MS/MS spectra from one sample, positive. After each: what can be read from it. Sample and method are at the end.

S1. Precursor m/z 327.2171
109.065  999 C7H9O+; 125.096  693; 99.044  674 C5H7O2+; 123.080  591; 95.049  542 C6H7O+; 181.122  523 C11H17O2+; 107.085  503 C8H11+; 163.112  495 C11H15O+; 85.065  444 C5H9O+; 137.060  415 C8H9O2+; 93.070  404 C7H9+; 71.049  387 C4H7O+; 97.065  382 C6H9O+; 135.080  359.
Best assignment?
Likely formula C18H30O5 ([M+H]+, ion C18H31O5+). (p = 0.87). Retention time: 2.2 min.

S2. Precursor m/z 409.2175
409.221  999 C20H34NaO7+ (precursor); 391.209  117 C20H32NaO6+ (loss of H2O); 99.044  43 C5H7O2+; 95.049  35 C6H7O+; 125.096  34; 109.065  33 C7H9O+; 392.212  29; 123.080  29; 107.085  23 C8H11+; 97.065  23 C6H9O+; 93.070  22 C7H9+; 126.055  20; 123.044  20 C7H7O2+; 71.049  19 C4H7O+.
Identity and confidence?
Likely formula C20H34O7 ([M+Na]+, ion C20H34NaO7+). (p = 0.84). Retention time: 2.2 min.

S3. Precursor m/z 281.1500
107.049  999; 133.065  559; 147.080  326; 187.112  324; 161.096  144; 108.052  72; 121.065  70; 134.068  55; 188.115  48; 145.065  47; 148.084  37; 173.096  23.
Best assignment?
Candidate ion formulas, none certain: C14H21N2O4+ 0.44. Retention time: 2.2 min.

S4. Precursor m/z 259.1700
72.045  999; 183.102  937; 101.060  860 C5H9O2+; 121.101  856; 139.112  751 C9H15O+; 144.102  719; 203.128  592; 95.086  580 C7H11+; 97.065  489 C6H9O+; 81.070  465 C6H9+; 71.086  463 C5H11+; 93.070  420 C7H9+; 99.080  409 C6H11O+; 99.044  398 C5H7O2+.
Annotation?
Ion formula probably C17H23O2+. A better scan would help confirm this. (p = 0.55). Retention time: 2.3 min.
Ranked candidates for C17H22O2 [M+H]+: Cicutoxin, CCCC(O)C=CC=CC=CC#CC#CCCCO 0.11; none of these 0.89

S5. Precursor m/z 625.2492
181.050  999 C9H9O4+; 265.143  135 C15H21O4+; 107.049  100 C7H7O+; 182.053  82; 199.060  67 C9H11O5+; 155.070  42 C8H11O3+; 325.091  36; 184.073  34; 343.103  34; 108.053  32; 187.112  32; 133.065  32; 140.047  31; 85.029  31.
What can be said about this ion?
[M+H]+ of C30H40O14; a weak lead is COc1cc(C(=O)OCC2OC(OC3CC4(C)COC(C)(C3)C4(O)C=CC(C)=CC(=O)O)C(O)C(O)C2O)cc(OC)c1O or something close to it. (p = 0.62). Retention time: 2.4 min.
Ranked candidates for C30H40O14 [M+H]+: COc1cc(C(=O)OCC2OC(OC3CC4(C)COC(C)(C3)C4(O)C=CC(C)=CC(=O)O)C(O)C(O)C2O)cc(OC)c1O 0.62; none of these 0.38

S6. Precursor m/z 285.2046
163.112  999; 181.122  972 C11H17O2+; 249.185  724 C16H25O2+ (loss of 2 H2O); 97.065  585 C6H9O+; 127.112  506 C8H15O+; 267.195  420 C16H27O3+ (loss of H2O); 209.117  333; 71.049  324 C4H7O+; 155.107  322 C9H15O2+; 107.085  318 C8H11+; 151.112  287 C10H15O+; 165.127  265 C11H17O+; 269.138  258; 85.028  247 C4H5O2+.
Identity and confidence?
The ion is C16H29O4+. (p = 0.93). Retention time: 2.4 min.

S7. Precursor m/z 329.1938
277.179  999; 125.060  706 C7H9O2+; 213.112  602 C11H17O4+; 59.050  519 C3H7O+; 195.102  460 C11H15O3+; 167.107  337 C10H15O2+; 153.091  301 C9H13O2+; 109.101  297 C8H13+; 107.086  289 C8H11+; 95.085  253 C7H11+; 125.096  228; 93.070  193 C7H9+; 149.096  180; 99.044  167 C5H7O2+.
What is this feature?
Likely formula C17H28O6 ([M+H]+, ion C17H29O6+). Another ion of the same compound would help confirm this. (p = 0.75). Retention time: 2.4 min.

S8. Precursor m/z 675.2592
151.039  999 C8H7O3+; 181.050  448 C9H9O4+; 137.060  138 C8H9O2+; 169.049  119 C8H9O4+; 182.053  77; 152.042  77; 313.091  57 C14H17O8+; 163.075  52 C10H11O2+; 125.060  48 C7H9O2+; 165.091  43 C10H13O2+; 107.049  36; 177.055  32; 199.060  30; 149.060  29.
Best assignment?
[M+H]+ of C34H42O14; a weak lead is COc1cc(CC(CO)C(CO)Cc2ccc(OC3OC(COC(=O)c4ccc(O)c(OC)c4)C(O)C(O)C3O)c(OC)c2)ccc1O or something close to it. (p = 0.52). Retention time: 2.5 min.
Ranked candidates for C34H42O14 [M+H]+: COc1cc(CC(CO)C(CO)Cc2ccc(OC3OC(COC(=O)c4ccc(O)c(OC)c4)C(O)C(O)C3O)c(OC)c2)ccc1O 0.41; none of these 0.59

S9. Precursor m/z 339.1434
169.050  999 C8H9O4+; 170.057  588 C8H10O4+•; 141.055  156 C7H9O3+; 99.044  76 C5H7O2+; 109.065  72 C7H9O+; 109.028  64 C6H5O2+; 123.080  63; 153.055  62 C8H9O3+; 125.096  62; 95.085  60 C7H11+; 111.080  54 C7H11O+; 95.049  53 C6H7O+; 177.091  53 C11H13O2+; 153.091  53 C9H13O2+.
Annotation?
Likely formula C17H22O7 ([M+H]+, ion C17H23O7+). (p = 0.81). Retention time: 2.5 min.

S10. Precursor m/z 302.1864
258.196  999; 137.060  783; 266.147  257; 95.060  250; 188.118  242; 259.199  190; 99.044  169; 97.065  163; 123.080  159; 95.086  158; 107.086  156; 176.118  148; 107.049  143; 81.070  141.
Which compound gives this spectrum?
Mass differences fit CO2 to 258.196. Fragments with one fitting formula: 107.086 C8H11+, 107.049 C7H7O+, 99.044 C5H7O2+, 97.065 C6H9O+, 95.086 C7H11+, 95.060 C5H7N2+, 81.070 C6H9+. Candidate ion formulas, none certain: C17H24N3O2+ 0.40. Retention time: 2.5 min.

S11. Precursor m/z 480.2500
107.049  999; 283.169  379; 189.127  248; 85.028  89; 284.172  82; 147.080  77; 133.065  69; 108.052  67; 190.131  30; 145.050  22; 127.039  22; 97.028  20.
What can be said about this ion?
Ion formula probably C25H36NO8+. The selected precursor is its M+2 isotope peak. (p = 0.56). Retention time: 2.6 min.

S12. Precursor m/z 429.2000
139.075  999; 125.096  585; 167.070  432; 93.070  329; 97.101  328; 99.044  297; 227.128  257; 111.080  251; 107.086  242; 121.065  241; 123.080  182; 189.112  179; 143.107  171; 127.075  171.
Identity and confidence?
Fragments with one fitting formula: 143.107 C8H15O2+, 107.086 C8H11+, 97.101 C7H13+, 93.070 C7H9+. Retention time: 2.7 min.

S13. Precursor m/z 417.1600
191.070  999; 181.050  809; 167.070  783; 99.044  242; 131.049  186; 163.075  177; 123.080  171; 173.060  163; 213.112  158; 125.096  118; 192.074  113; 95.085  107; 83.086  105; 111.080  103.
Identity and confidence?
Fragments with one fitting formula: 95.085 C7H11+, 83.086 C6H11+. Retention time: 2.7 min.

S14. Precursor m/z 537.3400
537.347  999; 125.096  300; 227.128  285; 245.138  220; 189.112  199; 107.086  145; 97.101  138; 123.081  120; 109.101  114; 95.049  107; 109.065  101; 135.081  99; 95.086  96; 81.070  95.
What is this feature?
Fragments with one fitting formula: 109.101 C8H13+, 109.065 C7H9O+, 107.086 C8H11+, 97.101 C7H13+, 95.086 C7H11+, 95.049 C6H7O+, 81.070 C6H9+. Candidate ion formulas, none certain: C30H49O8+ 0.39. Retention time: 2.8 min.

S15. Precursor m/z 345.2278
163.112  999 C11H15O+; 249.185  904 C16H25O2+ (loss of C2H8O4); 127.112  334 C8H15O+; 155.107  275 C9H15O2+; 107.085  240 C8H11+; 125.096  225; 71.049  222 C4H7O+; 151.112  220 C10H15O+; 99.044  197 C5H7O2+; 97.065  194 C6H9O+; 250.188  193; 81.070  184 C6H9+; 95.085  181 C7H11+; 93.070  175 C7H9+.
Which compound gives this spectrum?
Likely formula C18H32O6 ([M+H]+, ion C18H33O6+). (p = 0.84). Retention time: 2.8 min.
Ranked candidates for C18H32O6 [M+H]+: delta10-13-PhytoF, CCC1OC(C(O)C=CC(O)CCCCCCCC(=O)O)CC1O 0.06; delta14-9-PhytoF, CCC(O)C=CC(O)C1CC(O)C(CCCCCCCC(=O)O)O1 0.04; none of these 0.90

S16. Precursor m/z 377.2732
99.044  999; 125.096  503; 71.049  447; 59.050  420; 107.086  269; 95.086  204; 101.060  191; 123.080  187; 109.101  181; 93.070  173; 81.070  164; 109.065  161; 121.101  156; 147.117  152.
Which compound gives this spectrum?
Fragments with one fitting formula: 147.117 C11H15+, 109.101 C8H13+, 109.065 C7H9O+, 107.086 C8H11+, 99.044 C5H7O2+, 95.086 C7H11+, 93.070 C7H9+, 81.070 C6H9+, 71.049 C4H7O+, 59.050 C3H7O+. Candidate ion formulas, none certain: C20H41O4S+ 0.37. Retention time: 2.9 min.

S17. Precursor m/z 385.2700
95.086  999 C7H11+; 125.096  385; 109.101  324 C8H13+; 97.101  276 C7H13+; 67.055  201 C5H7+; 101.060  180 C5H9O2+; 107.086  177 C8H11+; 293.210  173 C18H29O3+ (loss of C2H8N2O2); 93.070  172 C7H9+; 123.080  164; 189.112  161 C9H17O4+; 99.080  160 C6H11O+; 81.070  152 C6H9+; 227.128  141 C12H19O4+.
Best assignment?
Ion formula probably C20H37N2O5+. Another ion of the same compound would help confirm this. (p = 0.87). Retention time: 3.0 min.

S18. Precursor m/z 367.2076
367.209  999 C18H32NaO6+ (precursor); 99.044  540 C5H7O2+; 107.086  505 C8H11+; 93.070  449 C7H9+; 95.086  445 C7H11+; 109.065  442 C7H9O+; 275.200  420 C18H27O2+ (loss of H5NaO4); 95.049  391 C6H7O+; 125.096  379; 123.080  360; 149.096  358; 81.070  355 C6H9+; 111.080  333 C7H11O+; 133.101  332.
Identity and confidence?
Ion formula probably C18H32NaO6+. A better scan would help confirm this. (p = 0.69). Retention time: 3.0 min.

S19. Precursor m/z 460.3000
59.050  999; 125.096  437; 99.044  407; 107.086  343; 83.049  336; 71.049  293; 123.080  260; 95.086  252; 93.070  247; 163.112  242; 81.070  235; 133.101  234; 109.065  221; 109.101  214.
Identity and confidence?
Fragments with one fitting formula: 163.112 C11H15O+, 109.101 C8H13+, 109.065 C7H9O+, 107.086 C8H11+, 99.044 C5H7O2+, 95.086 C7H11+, 93.070 C7H9+, 83.049 C5H7O+, 81.070 C6H9+, 71.049 C4H7O+, 59.050 C3H7O+. Retention time: 3.0 min.

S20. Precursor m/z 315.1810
109.065  999 C7H9O+; 189.112  548 C9H17O4+; 125.096  540; 81.070  489 C6H9+; 209.117  419 C12H17O3+; 97.101  417 C7H13+; 149.060  386 C9H9O2+; 85.028  299 C4H5O2+; 253.143  267 C14H21O4+ (loss of C2H6O2); 127.075  266 C7H11O2+; 209.060  218; 253.086  169; 107.086  166 C8H11+; 83.086  145 C6H11+.
What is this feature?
Likely formula C16H26O6 ([M+H]+, ion C16H27O6+). (p = 0.78). Retention time: 3.1 min.

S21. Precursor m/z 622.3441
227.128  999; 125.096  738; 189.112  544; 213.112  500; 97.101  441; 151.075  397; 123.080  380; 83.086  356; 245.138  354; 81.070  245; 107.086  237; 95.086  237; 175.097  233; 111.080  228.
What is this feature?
Fragments with one fitting formula: 111.080 C7H11O+, 107.086 C8H11+, 97.101 C7H13+, 95.086 C7H11+, 83.086 C6H11+, 81.070 C6H9+. Retention time: 3.1 min.

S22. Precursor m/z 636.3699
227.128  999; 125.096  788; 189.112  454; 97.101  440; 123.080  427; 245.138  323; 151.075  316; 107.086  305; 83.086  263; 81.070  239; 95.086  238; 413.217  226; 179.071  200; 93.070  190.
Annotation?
Fragments with one fitting formula: 107.086 C8H11+, 97.101 C7H13+, 95.086 C7H11+, 93.070 C7H9+, 83.086 C6H11+, 81.070 C6H9+. Candidate ion formulas, none certain: C29H54N3O12+ 0.14. Retention time: 3.2 min.

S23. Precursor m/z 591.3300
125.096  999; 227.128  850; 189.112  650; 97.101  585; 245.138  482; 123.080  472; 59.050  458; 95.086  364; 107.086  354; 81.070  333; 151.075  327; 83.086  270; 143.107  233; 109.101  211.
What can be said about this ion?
Fragments with one fitting formula: 143.107 C8H15O2+, 109.101 C8H13+, 107.086 C8H11+, 97.101 C7H13+, 95.086 C7H11+, 83.086 C6H11+, 81.070 C6H9+, 59.050 C3H7O+. Candidate ion formulas, none certain: C36H47O7+ 0.48. Retention time: 3.2 min.

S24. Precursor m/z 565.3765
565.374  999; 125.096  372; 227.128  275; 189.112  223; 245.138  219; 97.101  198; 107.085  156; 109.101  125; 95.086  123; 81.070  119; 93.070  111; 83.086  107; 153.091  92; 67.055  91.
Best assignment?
Fragments with one fitting formula: 109.101 C8H13+, 107.085 C8H11+, 97.101 C7H13+, 95.086 C7H11+, 93.070 C7H9+, 83.086 C6H11+, 81.070 C6H9+, 67.055 C5H7+. Retention time: 3.3 min.

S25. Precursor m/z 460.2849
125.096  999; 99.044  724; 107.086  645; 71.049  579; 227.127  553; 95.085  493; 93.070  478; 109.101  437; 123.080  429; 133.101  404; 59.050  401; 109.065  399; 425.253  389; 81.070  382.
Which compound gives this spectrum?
Candidate ion formulas, none certain: C30H38NO3+ 0.63. The first would be C30H37NO3 as [M+H]+. If C30H38NO3+: fragment formulas: 109.101 C8H13+, 109.065 C7H9O+, 107.086 C8H11+, 99.044 C5H7O2+, 95.085 C7H11+, 93.070 C7H9+, 81.070 C6H9+, 71.049 C4H7O+, 59.050 C3H7O+. Retention time: 3.4 min.

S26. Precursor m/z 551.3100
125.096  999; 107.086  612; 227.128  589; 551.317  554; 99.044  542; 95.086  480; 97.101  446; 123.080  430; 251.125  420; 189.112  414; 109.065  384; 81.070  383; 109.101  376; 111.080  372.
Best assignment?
Fragments with one fitting formula: 109.101 C8H13+, 109.065 C7H9O+, 107.086 C8H11+, 99.044 C5H7O2+, 97.101 C7H13+, 95.086 C7H11+, 81.070 C6H9+. Candidate ion formulas, none certain: C28H49NaO7P+ 0.08. Retention time: 3.4 min.

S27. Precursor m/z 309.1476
309.147  999 C20H21O3+ (precursor); 137.060  866 C8H9O2+; 162.068  772 C10H10O2+•; 133.065  645 C9H9O+; 107.049  604 C7H7O+; 235.075  549 C16H11O2+ (loss of C4H10O); 161.060  457 C10H9O2+; 291.195  379; 105.070  282 C8H9+; 147.080  273 C10H11O+; 185.096  268 C13H13O+; 267.101  245 C17H15O3+ (loss of C3H6); 147.044  241 C9H7O2+; 93.070  219 C7H9+.
Which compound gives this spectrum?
Ion formula probably C20H21O3+. (p = 0.81). Retention time: 3.4 min.
Ranked candidates for C20H22O4 [M+H-H2O]+: Galeon, COc1cc2ccc1Oc1cc(ccc1O)CCC(=O)CCCC2 0.11; none of these 0.89

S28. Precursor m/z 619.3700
227.128  999 C12H19O4+; 125.096  879; 189.112  679 C9H17O4+; 97.101  551 C7H13+; 245.138  338 C12H21O5+; 107.086  306 C8H11+; 133.101  291; 83.086  286 C6H11+; 109.101  222 C8H13+; 81.070  220 C6H9+; 415.233  220 C21H35O8+; 151.112  206 C10H15O+; 153.091  197 C9H13O2+; 213.112  182 C11H17O4+.
Which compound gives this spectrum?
Ion formula probably C31H55O12+. Another ion of the same compound would help confirm this. (p = 0.77). Retention time: 3.4 min.

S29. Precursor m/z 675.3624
227.128  999 C12H19O4+; 89.060  701 C4H9O2+; 125.096  590; 97.101  520 C7H13+; 189.112  420 C9H17O4+; 133.086  410; 83.086  269 C6H11+; 95.086  235 C7H11+; 107.086  235 C8H11+; 81.070  219 C6H9+; 69.070  214 C5H9+; 109.101  200 C8H13+; 153.091  164 C9H13O2+; 55.055  164 C4H7+.
Identity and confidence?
Ion formula probably C33H55O14+. A better scan would help confirm this. (p = 0.87). Retention time: 3.5 min.

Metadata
Sample origin: Homo sapiens
Instrument: Q Exactive
Method: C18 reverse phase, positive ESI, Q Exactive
Extract: ethanol-water (9:1)
Time: day 5
Material: oral cavity swab
Accession: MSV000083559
